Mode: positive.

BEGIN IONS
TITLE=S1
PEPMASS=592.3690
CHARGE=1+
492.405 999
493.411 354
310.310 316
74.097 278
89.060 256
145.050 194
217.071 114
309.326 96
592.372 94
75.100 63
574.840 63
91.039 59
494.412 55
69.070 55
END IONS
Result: Small ions: 91.039 C3H7O3+, 89.060 C4H9O2+, 74.097 C4H12N+, 69.070 C5H9+. Commonly read as 89.060 (polyethylene glycol unit), though other structures fit. tR 5.7 min.

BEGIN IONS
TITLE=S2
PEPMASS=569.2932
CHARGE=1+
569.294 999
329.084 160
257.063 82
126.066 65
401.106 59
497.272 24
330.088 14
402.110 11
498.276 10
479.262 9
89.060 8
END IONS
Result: Likely formula C27H46O11 ([M+Na]+, ion C27H46NaO11+). This ion alone may not settle the call. Estimated probability 0.83. tR 5.7 min.
Peak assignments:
  89.060: C4H9O2+
  257.063: C9H14NaO7+
  329.084: C12H18NaO9+
  401.106: C15H22NaO11+
  569.294: C27H46NaO11+ (precursor)

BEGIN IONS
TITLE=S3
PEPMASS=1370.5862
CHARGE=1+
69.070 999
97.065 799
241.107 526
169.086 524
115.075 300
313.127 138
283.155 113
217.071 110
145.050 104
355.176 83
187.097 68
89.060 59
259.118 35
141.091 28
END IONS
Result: Small ions: 89.060 C4H9O2+, 69.070 C5H9+. tR 5.5 min.

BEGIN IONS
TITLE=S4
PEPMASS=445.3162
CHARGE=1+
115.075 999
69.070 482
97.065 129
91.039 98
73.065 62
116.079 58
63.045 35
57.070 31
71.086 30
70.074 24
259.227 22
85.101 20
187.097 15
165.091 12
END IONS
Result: Best ion formula, uncertain: C24H45O7+. Estimated probability 0.53. tR 5.7 min.
Peak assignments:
  69.070: C5H9+
  73.065: C4H9O+
  91.039: C3H7O3+
  97.065: C6H9O+
  115.075: C6H11O2+

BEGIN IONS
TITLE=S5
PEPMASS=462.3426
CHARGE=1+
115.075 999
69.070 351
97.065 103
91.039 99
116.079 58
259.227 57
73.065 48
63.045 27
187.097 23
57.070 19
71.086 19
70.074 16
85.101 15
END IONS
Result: Best ion formula, uncertain: C24H48NO7+. Estimated probability 0.54. tR 5.7 min.
Peak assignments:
  69.070: C5H9+
  73.065: C4H9O+
  91.039: C3H7O3+
  97.065: C6H9O+
  115.075: C6H11O2+
  259.227: C15H31O3+

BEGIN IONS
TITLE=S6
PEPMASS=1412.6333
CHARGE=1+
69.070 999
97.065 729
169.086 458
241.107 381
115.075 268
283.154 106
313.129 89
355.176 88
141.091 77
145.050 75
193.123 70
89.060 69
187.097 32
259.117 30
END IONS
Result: Small ions: 89.060 C4H9O2+, 69.070 C5H9+. tR 5.5 min.

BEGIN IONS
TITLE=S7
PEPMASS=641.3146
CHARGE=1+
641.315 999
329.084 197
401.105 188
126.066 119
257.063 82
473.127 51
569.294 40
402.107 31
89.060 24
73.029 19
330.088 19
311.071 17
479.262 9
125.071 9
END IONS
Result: Best ion formula, uncertain: C30H50NaO13+. This ion alone may not settle the call. Estimated probability 0.72. tR 5.7 min.
Peak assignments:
  73.029: C3H5O2+
  89.060: C4H9O2+
  257.063: C9H14NaO7+
  311.071: C21H11O3+
  329.084: C12H18NaO9+
  401.105: C15H22NaO11+
  473.127: C18H26NaO13+
  479.262: C24H40NaO8+
  641.315: C30H50NaO13+ (precursor)

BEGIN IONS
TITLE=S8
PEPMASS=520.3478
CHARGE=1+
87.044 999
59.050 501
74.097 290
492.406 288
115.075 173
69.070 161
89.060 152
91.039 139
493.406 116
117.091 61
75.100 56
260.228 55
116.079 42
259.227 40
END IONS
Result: Small ions: 91.039 C3H7O3+, 89.060 C4H9O2+, 87.044 C4H7O2+, 74.097 C4H12N+, 69.070 C5H9+, 59.050 C3H7O+. Commonly read as 89.060 (polyethylene glycol unit), though other structures fit. Ranked ion formulas (unconfirmed): C26H50NO9+ (72% of fragment height). tR 5.7 min.

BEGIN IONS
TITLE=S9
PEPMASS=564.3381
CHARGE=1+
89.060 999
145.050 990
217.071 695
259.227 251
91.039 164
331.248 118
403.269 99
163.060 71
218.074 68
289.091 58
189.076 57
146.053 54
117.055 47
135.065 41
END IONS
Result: Likely formula C27H46O11 ([M+NH4]+, ion C27H50NO11+). Estimated probability 0.89. tR 5.7 min.
Chance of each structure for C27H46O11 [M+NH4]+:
  CCCCCCCCCCCCOC(=O)C(C)OC(=O)C(C)OC(=O)C(C)OC(=O)C(C)OC(=O)C(C)O (in silico), p=0.15
  something else, p=0.85
Peak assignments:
  89.060: C4H9O2+
  91.039: C3H7O3+
  117.055: C5H9O3+
  135.065: C5H11O4+
  145.050: C6H9O4+
  163.060: C6H11O5+
  189.076: C8H13O5+
  217.071: C9H13O6+
  259.227: C15H31O3+
  289.091: C12H17O8+
  331.248: C18H35O5+
  403.269: C21H39O7+

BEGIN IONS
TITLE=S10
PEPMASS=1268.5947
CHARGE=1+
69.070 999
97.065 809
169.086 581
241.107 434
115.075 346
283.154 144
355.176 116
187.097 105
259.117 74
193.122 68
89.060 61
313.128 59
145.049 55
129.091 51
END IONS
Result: Small ions: 89.060 C4H9O2+, 69.070 C5H9+. tR 5.5 min.

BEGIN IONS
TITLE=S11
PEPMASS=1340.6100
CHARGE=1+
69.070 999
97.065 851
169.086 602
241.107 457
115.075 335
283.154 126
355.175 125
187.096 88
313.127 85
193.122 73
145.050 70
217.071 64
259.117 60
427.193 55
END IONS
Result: Small ions: 69.070 C5H9+. tR 5.5 min.

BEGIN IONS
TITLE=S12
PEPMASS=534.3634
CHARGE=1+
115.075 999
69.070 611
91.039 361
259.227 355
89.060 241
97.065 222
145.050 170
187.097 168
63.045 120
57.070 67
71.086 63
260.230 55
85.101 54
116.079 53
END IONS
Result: Best ion formula, uncertain: C27H52NO9+. Estimated probability 0.60. tR 5.7 min.
Peak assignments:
  57.070: C4H9+
  63.045: C2H7O2+
  69.070: C5H9+
  71.086: C5H11+
  85.101: C6H13+
  89.060: C4H9O2+
  91.039: C3H7O3+
  97.065: C6H9O+
  115.075: C6H11O2+
  145.050: C6H9O4+
  187.097: C9H15O4+
  259.227: C15H31O3+

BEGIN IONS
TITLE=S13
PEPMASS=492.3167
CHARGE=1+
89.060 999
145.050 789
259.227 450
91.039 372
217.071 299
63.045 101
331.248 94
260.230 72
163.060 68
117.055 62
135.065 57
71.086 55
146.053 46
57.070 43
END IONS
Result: Small ions: 117.055 C5H9O3+, 91.039 C3H7O3+, 89.060 C4H9O2+, 71.086 C5H11+, 63.045 C2H7O2+. Commonly read as 89.060 (polyethylene glycol unit), though other structures fit. tR 5.7 min.

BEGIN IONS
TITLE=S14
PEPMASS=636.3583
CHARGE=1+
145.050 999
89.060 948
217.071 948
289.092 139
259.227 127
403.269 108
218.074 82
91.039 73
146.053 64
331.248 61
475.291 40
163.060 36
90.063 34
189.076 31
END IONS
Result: Likely formula C30H50O13 ([M+NH4]+, ion C30H54NO13+). Estimated probability 0.73. tR 5.7 min.
Chance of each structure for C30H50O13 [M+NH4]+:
  CCCCCCCCCCCCOC(=O)C(C)OC(=O)C(C)OC(=O)C(C)OC(=O)C(C)OC(=O)C(C)OC(=O)C(C)O (in silico), p=0.13
  something else, p=0.87
Peak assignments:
  89.060: C4H9O2+
  91.039: C3H7O3+
  145.050: C6H9O4+
  217.071: C9H13O6+
  259.227: C15H31O3+
  289.092: C12H17O8+
  331.248: C18H35O5+
  403.269: C21H39O7+
  475.291: C24H43O9+

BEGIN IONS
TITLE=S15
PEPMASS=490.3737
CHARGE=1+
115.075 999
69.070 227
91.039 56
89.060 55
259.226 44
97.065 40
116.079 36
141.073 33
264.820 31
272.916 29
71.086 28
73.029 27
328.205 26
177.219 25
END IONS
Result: Best ion formula, uncertain: C26H52NO7+. Estimated probability 0.74. tR 5.7 min.
Chance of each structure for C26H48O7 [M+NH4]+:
  CC(C)(C)CCCCOC(=O)CCCCCOC(=O)CCCCCOC(=O)CCCCCO, p=0.10
  something else, p=0.90
Peak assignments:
  69.070: C5H9+
  91.039: C3H7O3+
  97.065: C6H9O+
  115.075: C6H11O2+
  259.226: C15H31O3+

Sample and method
Source: Rattus norvegicus
Acquired on: Q Exactive
Preparation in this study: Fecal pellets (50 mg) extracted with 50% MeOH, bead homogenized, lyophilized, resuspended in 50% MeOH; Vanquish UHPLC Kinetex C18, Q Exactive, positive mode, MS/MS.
This injection: material: feces
Project: ONR RatStudy
Accession: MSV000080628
